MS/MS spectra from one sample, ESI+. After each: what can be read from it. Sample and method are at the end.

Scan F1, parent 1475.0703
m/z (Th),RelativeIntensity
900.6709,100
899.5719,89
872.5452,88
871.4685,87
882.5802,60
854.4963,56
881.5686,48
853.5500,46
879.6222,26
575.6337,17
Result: Best ion formula, uncertain: C81H154NO17P2+. This scan alone may not settle the call. Some main peaks are unassigned, so the spectrum may be mixed. tR 26.2 min.

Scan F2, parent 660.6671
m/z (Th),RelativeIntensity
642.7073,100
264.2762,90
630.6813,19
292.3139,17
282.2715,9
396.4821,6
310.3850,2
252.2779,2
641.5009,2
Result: Best ion formula, uncertain: C44H86NO2+. Some main peaks are unassigned, so the spectrum may be mixed. tR 26.2 min.

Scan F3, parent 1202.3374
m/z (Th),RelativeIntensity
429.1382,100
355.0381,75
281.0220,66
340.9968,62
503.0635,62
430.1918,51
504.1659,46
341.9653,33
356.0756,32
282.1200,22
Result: Likely siloxane background ion. This scan alone may not settle the call. (p = 0.93). tR 26.1 min.

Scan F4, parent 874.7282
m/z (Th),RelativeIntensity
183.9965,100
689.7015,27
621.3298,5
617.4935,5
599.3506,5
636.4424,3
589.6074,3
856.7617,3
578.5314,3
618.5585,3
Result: Best ion formula, uncertain: C50H101NO8P+. This scan alone may not settle the call. tR 26.1 min.

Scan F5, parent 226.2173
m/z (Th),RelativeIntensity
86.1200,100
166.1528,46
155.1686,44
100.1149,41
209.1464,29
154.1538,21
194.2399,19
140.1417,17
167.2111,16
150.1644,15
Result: Best ion formula, uncertain: C14H28NO+. This scan alone may not settle the call. Some main peaks are unassigned, so the spectrum may be mixed. tR 26.3 min.

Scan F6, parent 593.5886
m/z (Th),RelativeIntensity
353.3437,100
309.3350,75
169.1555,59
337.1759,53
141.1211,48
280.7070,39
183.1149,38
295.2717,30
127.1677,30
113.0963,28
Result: Best ion formula, uncertain: C39H77O3+. Another ion of the same compound would help confirm this. Some main peaks are unassigned, so the spectrum may be mixed. tR 26.0 min.

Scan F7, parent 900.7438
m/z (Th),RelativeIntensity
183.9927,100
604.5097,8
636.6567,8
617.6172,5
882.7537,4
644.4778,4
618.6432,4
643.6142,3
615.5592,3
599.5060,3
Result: Composition C52H103NO8P+; not identified further. Class: Glycerophospholipids. This scan alone may not settle the call. (p = 0.96). tR 26.1 min.
Peak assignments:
183.9927 C7H5O4P+•
604.5097 C34H71NO5P+

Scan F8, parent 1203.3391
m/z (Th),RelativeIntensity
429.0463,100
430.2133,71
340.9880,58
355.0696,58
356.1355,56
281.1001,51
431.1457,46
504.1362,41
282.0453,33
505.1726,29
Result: Likely siloxane background ion. This scan alone may not settle the call. (p = 0.93). tR 26.0 min.

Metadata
Organism: Homo sapiens
Acquired on: LTQ Orbitrap Velos
Run details: treatment: viral protein orf9b plasmid; time: 48 h; material: cells; strain: HEK293T
Study: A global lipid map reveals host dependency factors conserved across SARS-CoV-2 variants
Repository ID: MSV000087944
